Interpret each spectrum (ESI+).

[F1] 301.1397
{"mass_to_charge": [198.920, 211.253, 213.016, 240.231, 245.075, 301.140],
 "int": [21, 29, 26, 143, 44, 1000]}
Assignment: Best ion formula, uncertain: C16H22NaO4+. tR 143 s.

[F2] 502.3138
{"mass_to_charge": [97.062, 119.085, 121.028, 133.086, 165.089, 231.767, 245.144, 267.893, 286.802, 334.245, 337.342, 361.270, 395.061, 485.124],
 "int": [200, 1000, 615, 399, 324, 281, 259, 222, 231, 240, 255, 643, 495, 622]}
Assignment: Best ion formula, uncertain: C29H44NO6+. This scan alone may not settle the call. tR 147 s.

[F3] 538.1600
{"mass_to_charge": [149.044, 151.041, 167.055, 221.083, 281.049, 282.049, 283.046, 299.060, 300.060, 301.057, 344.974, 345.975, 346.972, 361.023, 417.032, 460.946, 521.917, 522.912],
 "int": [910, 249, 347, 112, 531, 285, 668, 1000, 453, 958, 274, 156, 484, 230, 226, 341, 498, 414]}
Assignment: Small ions: 149.044 C5H9O5+. tR 150 s.

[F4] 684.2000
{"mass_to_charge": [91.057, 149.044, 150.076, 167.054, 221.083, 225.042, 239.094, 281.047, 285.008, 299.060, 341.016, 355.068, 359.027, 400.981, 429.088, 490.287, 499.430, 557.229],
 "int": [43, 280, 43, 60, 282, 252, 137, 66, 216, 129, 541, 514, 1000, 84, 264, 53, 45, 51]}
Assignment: Likely siloxane background ion. Estimated probability 0.95. tR 152 s.

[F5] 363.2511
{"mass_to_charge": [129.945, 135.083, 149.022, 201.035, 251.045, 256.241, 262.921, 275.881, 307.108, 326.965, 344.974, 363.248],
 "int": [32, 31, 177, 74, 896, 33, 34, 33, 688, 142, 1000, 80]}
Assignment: Best ion formula, uncertain: C22H35O4+. Much of the strong signal is not assigned to this ion. tR 154 s.

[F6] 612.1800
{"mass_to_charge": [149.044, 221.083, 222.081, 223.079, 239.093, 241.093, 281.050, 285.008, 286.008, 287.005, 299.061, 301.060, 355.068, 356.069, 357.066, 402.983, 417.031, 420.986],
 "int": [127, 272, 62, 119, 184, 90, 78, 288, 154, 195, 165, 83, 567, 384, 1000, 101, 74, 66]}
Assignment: Likely siloxane background ion. This scan alone may not settle the call. Estimated probability 0.91. tR 155 s.

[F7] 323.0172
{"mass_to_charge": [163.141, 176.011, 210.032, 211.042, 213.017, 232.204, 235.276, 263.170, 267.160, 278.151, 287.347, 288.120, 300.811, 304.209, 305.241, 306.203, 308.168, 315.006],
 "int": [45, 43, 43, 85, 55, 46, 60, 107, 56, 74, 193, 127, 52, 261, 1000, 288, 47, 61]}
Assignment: Best ion formula, uncertain: C9H13N2O7P2+. This scan alone may not settle the call. Much of the strong signal is not assigned to this ion. tR 159 s.

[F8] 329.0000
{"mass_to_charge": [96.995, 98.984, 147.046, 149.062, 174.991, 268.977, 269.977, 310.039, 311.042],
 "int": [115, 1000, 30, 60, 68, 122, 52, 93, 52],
 "label": ["CH5O3S+", "C2H4KO2+", "", "C6H13O2S+", "", "", "", "", ""]}
Assignment: Tentatively sultiame, NS(=O)(=O)c1ccc(N2CCCCS2(=O)=O)cc1 or a related isomer (C10H14N2O4S2, [M+K]+). Estimated probability 0.50. tR 161 s.
Chance of each structure for C10H14N2O4S2 [M+K]+: sultiame, NS(=O)(=O)c1ccc(N2CCCCS2(=O)=O)cc1 (43%); not listed (57%)

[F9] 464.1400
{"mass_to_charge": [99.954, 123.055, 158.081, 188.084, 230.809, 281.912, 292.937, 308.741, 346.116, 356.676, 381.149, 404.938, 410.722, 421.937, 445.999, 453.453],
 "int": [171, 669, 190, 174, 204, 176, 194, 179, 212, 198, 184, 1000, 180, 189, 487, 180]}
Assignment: Small ions: 158.081 C7H12NO3+, 123.055 C6H7N2O+. tR 163 s.

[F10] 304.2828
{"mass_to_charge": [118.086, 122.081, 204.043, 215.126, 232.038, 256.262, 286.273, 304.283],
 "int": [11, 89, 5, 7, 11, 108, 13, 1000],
 "label": ["C5H12NO2+", "C4H12NO3+", "", "", "", "C16H34NO+ loss of CH4O2", "C17H36NO2+ loss of H2O", "precursor"]}
Assignment: Tentatively N,N-bis(2-hydroxyethyl)tridecan-1-amine oxide, CCCCCCCCCCCCC[N+]([O-])(CCO)CCO or a related isomer (C17H37NO3, [M+H]+). Estimated probability 0.52. tR 170 s.
Chance of each structure for C17H37NO3 [M+H]+: N,N-bis(2-hydroxyethyl)tridecan-1-amine oxide, CCCCCCCCCCCCC[N+]([O-])(CCO)CCO (39%); not listed (61%)

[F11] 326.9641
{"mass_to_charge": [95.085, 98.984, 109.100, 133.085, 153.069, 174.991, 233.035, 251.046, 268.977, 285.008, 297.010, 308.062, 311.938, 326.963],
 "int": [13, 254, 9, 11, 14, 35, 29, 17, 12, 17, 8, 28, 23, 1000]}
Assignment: Small ions: 95.085 C7H11+. tR 181 s.

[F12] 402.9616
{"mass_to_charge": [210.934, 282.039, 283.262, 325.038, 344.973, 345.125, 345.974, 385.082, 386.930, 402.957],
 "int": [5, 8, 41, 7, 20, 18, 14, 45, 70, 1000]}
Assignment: Likely inorganic or metal-containing ion. This scan alone may not settle the call. Estimated probability 0.77. tR 184 s.

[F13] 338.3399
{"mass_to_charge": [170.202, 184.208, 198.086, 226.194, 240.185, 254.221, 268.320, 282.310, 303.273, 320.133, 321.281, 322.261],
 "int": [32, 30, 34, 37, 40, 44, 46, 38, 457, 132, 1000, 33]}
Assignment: Ion formula C22H44NO+; adduct and structure open. This scan alone may not settle the call. Much of the strong signal is not assigned to this ion. tR 188 s.

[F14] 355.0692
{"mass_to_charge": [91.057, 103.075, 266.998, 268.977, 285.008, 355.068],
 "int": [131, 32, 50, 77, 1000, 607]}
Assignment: Likely siloxane background ion. Estimated probability 0.95. tR 196 s.

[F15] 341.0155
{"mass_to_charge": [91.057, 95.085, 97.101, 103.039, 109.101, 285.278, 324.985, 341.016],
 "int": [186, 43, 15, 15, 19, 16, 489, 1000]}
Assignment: Small ions: 95.085 C7H11+. Formula candidates: C14H14ClN2O2S2+ (score 0.20, explains 58%). tR 207 s.

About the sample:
Source: Homo sapiens
Instrument: LTQ Orbitrap Velos
Preparation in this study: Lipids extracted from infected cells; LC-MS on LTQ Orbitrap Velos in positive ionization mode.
Run details: treatment: icSARS-CoV delta ORF6 mutant infection; dose: MOI 5; time: 36 h post-infection; method: lipidomics, positive ionization, LTQ Orbitrap Velos; material: cells; strain: 2B4
Dataset: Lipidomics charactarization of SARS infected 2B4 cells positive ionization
